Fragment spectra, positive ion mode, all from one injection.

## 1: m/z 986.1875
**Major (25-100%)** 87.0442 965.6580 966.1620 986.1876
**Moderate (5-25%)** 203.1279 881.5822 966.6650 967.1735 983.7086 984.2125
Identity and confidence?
Small ions: 87.0442 C4H7O2+. It comes off at 601 s.

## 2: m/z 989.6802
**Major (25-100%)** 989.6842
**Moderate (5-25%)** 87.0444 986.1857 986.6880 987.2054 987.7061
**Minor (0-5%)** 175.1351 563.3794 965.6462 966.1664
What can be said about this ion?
Small ions: 87.0444 C4H7O2+. It comes off at 600 s.

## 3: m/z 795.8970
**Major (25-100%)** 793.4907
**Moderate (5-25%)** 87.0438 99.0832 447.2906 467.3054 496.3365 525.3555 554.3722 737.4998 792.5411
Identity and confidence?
Small ions: 87.0438 C4H7O2+. It comes off at 618 s.

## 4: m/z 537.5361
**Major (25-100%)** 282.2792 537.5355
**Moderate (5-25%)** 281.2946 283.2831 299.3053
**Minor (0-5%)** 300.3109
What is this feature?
[M+H]+ of C34H68N2O2; a weak lead is N-[2-(hexadecanoylamino)ethyl]hexadecanamide, CCCCCCCCCCCCCCCC(=O)NCCNC(=O)CCCCCCCCCCCCCCC or something close to it. Likely class: Fatty Acyls. (p = 0.68). It comes off at 627 s.
Possible structures for C34H68N2O2 [M+H]+ (probability): 0.68 N-[2-(hexadecanoylamino)ethyl]hexadecanamide, CCCCCCCCCCCCCCCC(=O)NCCNC(=O)CCCCCCCCCCCCCCC; 0.32 something else
Fragment ions: 537.5355 = C34H69N2O2+ (precursor); 299.3053 = C18H39N2O+; 282.2792 = C18H36NO+; 281.2946 = C18H37N2+

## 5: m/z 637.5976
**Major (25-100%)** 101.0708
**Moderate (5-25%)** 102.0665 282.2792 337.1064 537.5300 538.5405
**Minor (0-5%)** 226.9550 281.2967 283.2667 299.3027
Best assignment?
Likely inorganic or metal-containing ion. A better scan would help confirm this. (p = 0.76). It comes off at 628 s.

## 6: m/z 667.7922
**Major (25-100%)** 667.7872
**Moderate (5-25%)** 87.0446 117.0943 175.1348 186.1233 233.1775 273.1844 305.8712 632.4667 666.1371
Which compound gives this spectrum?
Likely inorganic or metal-containing ion. A better scan would help confirm this. (p = 0.78). It comes off at 591 s.

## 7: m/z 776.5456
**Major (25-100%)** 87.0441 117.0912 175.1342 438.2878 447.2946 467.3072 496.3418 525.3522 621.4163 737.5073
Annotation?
Small ions: 117.0912 C6H13O2+, 87.0441 C4H7O2+. It comes off at 585 s.

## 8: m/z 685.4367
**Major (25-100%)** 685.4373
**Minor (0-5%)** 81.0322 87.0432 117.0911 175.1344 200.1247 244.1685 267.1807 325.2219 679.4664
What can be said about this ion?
Tentative composition C42H63NaO4P+. This ion alone may not settle the call. It comes off at 617 s.

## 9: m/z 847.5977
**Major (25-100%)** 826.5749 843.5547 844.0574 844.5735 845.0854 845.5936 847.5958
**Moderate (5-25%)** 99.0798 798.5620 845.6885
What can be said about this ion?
Not annotated. It comes off at 586 s.

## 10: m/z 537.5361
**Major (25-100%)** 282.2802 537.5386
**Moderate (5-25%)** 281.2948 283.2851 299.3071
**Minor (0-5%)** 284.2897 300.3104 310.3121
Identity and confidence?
[M+H]+ of C34H68N2O2; a weak lead is N-[2-(hexadecanoylamino)ethyl]hexadecanamide, CCCCCCCCCCCCCCCC(=O)NCCNC(=O)CCCCCCCCCCCCCCC or something close to it. Likely class: Fatty Acyls. (p = 0.68). It comes off at 625 s.
Possible structures for C34H68N2O2 [M+H]+ (probability): 0.68 N-[2-(hexadecanoylamino)ethyl]hexadecanamide, CCCCCCCCCCCCCCCC(=O)NCCNC(=O)CCCCCCCCCCCCCCC; 0.32 something else
Fragment ions: 537.5386 = C34H69N2O2+ (precursor); 299.3071 = C18H39N2O+; 282.2802 = C18H36NO+; 281.2948 = C18H37N2+

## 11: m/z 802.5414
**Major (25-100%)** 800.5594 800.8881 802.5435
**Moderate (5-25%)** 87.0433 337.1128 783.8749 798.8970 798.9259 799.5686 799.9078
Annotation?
Small ions: 87.0433 C4H7O2+. It comes off at 601 s.

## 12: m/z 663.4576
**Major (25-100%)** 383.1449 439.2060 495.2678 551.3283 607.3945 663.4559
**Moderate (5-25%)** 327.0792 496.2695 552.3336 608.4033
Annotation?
[M+H]+ of C42H63O4P, probably Tris(2,4-di-tert-butylphenyl)phosphate, CC(C)(C)c1ccc(OP(=O)(Oc2ccc(C(C)(C)C)cc2C(C)(C)C)Oc2ccc(C(C)(C)C)cc2C(C)(C)C)c(C(C)(C)C)c1. (p = 0.80). It comes off at 617 s.
Possible structures for C42H63O4P [M+H]+ (probability): 0.80 Tris(2,4-di-tert-butylphenyl)phosphate, CC(C)(C)c1ccc(OP(=O)(Oc2ccc(C(C)(C)C)cc2C(C)(C)C)Oc2ccc(C(C)(C)C)cc2C(C)(C)C)c(C(C)(C)C)c1; 0.20 something else
Fragment ions: 663.4559 = C42H64O4P+ (precursor); 607.3945 = C38H56O4P+; 551.3283 = C34H48O4P+; 495.2678 = C30H40O4P+

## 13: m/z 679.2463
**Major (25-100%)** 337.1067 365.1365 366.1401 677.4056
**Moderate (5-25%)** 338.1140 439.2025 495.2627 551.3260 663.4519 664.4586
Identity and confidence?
Tentative composition C35H35N8O5S+. A better scan would help confirm this. (p = 0.73). It comes off at 621 s.
Possible structures for C35H34N8O5S [M+H]+ (probability): 0.13 [C-]#[N+]C(=Cc1cc2c(s1)-c1ccc(N(C)CCOC(=O)NCc3ccc(COc4nc(N)nc5nc[nH]c45)cc3)cc1C2(C)C)C(=O)OC; 0.08 COC(=O)C(C#N)=Cc1cc2c(s1)-c1ccc(N(C)CCOC(=O)NCc3ccc(COc4nc(N)nc5nc[nH]c45)cc3)cc1C2(C)C; 0.79 something else

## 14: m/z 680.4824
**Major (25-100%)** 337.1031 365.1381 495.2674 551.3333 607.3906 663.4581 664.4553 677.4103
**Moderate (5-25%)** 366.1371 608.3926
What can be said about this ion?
Tentative composition C42H67NO4P+. A better scan would help confirm this. It comes off at 617 s.

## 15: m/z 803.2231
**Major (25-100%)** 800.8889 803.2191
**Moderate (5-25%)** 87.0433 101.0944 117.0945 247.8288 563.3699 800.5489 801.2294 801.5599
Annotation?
Small ions: 87.0433 C4H7O2+. It comes off at 611 s.

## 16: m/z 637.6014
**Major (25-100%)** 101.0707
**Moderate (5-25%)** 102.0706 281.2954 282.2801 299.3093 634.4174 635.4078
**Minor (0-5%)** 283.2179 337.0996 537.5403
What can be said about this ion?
Likely inorganic or metal-containing ion. A better scan would help confirm this. (p = 0.72). It comes off at 626 s.

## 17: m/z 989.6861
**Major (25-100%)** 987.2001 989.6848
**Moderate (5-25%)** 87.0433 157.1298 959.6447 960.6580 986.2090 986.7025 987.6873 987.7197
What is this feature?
Small ions: 87.0433 C4H7O2+. It comes off at 593 s.

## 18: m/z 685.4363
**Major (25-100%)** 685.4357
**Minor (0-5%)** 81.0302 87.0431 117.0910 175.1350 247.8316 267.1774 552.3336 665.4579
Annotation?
Tentative composition C42H63NaO4P+. This ion alone may not settle the call. It comes off at 615 s.

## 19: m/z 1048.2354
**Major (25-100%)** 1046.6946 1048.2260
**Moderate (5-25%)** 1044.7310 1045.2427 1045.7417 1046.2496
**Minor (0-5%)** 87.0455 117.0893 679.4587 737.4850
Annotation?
Unknown. It comes off at 634 s.

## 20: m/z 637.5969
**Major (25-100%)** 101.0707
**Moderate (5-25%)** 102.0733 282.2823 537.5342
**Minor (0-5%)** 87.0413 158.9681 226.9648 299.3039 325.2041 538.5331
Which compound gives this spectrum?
Likely inorganic or metal-containing ion. A better scan would help confirm this. (p = 0.70). It comes off at 627 s.

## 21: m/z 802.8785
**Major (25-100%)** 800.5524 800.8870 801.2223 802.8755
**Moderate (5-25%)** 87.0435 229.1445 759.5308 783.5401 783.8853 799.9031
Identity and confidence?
Small ions: 87.0435 C4H7O2+. It comes off at 602 s.

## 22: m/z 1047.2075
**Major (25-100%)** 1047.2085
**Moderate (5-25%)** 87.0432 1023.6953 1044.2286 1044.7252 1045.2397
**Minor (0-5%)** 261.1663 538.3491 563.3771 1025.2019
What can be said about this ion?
Small ions: 87.0432 C4H7O2+. It comes off at 626 s.

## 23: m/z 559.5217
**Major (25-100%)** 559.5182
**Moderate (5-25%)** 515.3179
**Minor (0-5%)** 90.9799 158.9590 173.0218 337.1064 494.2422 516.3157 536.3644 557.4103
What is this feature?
No annotation. It comes off at 624 s.

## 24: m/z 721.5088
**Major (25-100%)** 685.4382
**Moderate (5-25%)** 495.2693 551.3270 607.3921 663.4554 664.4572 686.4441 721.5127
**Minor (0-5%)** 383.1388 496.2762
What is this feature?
Tentative composition C44H70N2O4P+. This ion alone may not settle the call. Some main peaks are unassigned, so the spectrum may be mixed. It comes off at 616 s.

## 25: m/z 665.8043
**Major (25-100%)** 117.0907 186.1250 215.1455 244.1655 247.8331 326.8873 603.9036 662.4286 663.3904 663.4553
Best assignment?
Likely inorganic or metal-containing ion. A better scan would help confirm this. (p = 0.78). It comes off at 593 s.

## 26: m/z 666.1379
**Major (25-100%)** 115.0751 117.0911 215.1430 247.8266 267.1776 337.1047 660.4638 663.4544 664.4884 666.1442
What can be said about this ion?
Likely inorganic or metal-containing ion. A better scan would help confirm this. (p = 0.77). It comes off at 594 s.

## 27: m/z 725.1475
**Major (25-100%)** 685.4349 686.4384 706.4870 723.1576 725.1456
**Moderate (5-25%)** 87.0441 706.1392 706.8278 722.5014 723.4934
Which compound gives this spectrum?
Small ions: 87.0441 C4H7O2+. It comes off at 636 s.

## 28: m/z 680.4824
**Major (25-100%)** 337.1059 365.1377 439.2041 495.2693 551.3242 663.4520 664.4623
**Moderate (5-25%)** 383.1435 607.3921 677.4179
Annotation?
[M+NH4]+ of C42H63O4P, probably Tris(2,4-di-tert-butylphenyl)phosphate, CC(C)(C)c1ccc(OP(=O)(Oc2ccc(C(C)(C)C)cc2C(C)(C)C)Oc2ccc(C(C)(C)C)cc2C(C)(C)C)c(C(C)(C)C)c1. It comes off at 617 s.

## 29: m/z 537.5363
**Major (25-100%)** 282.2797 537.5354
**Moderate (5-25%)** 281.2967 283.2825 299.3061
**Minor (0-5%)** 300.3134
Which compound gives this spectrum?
[M+H]+ of C34H68N2O2; a weak lead is N-[2-(hexadecanoylamino)ethyl]hexadecanamide, CCCCCCCCCCCCCCCC(=O)NCCNC(=O)CCCCCCCCCCCCCCC or something close to it. (p = 0.68). It comes off at 626 s.
Possible structures for C34H68N2O2 [M+H]+ (probability): 0.68 N-[2-(hexadecanoylamino)ethyl]hexadecanamide, CCCCCCCCCCCCCCCC(=O)NCCNC(=O)CCCCCCCCCCCCCCC; 0.32 something else
Fragment ions: 537.5354 = C34H69N2O2+ (precursor); 299.3061 = C18H39N2O+; 282.2797 = C18H36NO+; 281.2967 = C18H37N2+

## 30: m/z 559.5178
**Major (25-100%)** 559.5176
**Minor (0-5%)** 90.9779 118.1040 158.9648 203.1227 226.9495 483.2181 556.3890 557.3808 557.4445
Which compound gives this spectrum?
The ion is C34H68N2NaO2+. This ion alone may not settle the call. It comes off at 624 s.

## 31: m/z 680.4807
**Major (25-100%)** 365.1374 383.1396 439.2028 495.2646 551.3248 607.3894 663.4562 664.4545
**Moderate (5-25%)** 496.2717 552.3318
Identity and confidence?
[M+NH4]+ of C42H63O4P, probably Tris(2,4-di-tert-butylphenyl)phosphate, CC(C)(C)c1ccc(OP(=O)(Oc2ccc(C(C)(C)C)cc2C(C)(C)C)Oc2ccc(C(C)(C)C)cc2C(C)(C)C)c(C(C)(C)C)c1. Likely class: Organic phosphoric acids and derivatives. (p = 0.81). It comes off at 616 s.
Possible structures for C42H63O4P [M+NH4]+ (probability): 0.81 Tris(2,4-di-tert-butylphenyl)phosphate, CC(C)(C)c1ccc(OP(=O)(Oc2ccc(C(C)(C)C)cc2C(C)(C)C)Oc2ccc(C(C)(C)C)cc2C(C)(C)C)c(C(C)(C)C)c1; 0.19 something else
Fragment ions: 663.4562 = C42H64O4P+; 607.3894 = C38H56O4P+; 496.2717 = C30H41O4P+•; 495.2646 = C30H40O4P+; 439.2028 = C26H32O4P+; 383.1396 = C22H24O4P+

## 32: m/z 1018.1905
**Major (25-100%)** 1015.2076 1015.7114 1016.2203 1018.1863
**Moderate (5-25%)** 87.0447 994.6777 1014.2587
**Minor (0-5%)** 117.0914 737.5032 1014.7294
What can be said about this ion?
Small ions: 117.0914 C6H13O2+, 87.0447 C4H7O2+. It comes off at 613 s.

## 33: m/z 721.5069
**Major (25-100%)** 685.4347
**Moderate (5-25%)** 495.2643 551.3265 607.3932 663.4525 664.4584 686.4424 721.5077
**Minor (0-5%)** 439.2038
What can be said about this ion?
Tentative composition C44H70N2O4P+. This ion alone may not settle the call. Some main peaks are unassigned, so the spectrum may be mixed. It comes off at 616 s.

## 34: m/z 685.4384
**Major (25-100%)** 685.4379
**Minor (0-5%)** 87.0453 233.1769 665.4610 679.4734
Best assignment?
Tentative composition C42H63NaO4P+. This ion alone may not settle the call. It comes off at 616 s.

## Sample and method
Sample origin: Homo sapiens
MS platform: maXis
Preparation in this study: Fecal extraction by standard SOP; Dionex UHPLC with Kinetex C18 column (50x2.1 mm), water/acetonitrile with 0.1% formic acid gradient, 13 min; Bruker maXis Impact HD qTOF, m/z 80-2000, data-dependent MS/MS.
Material: feces
Dataset: Danone fermentation study
MassIVE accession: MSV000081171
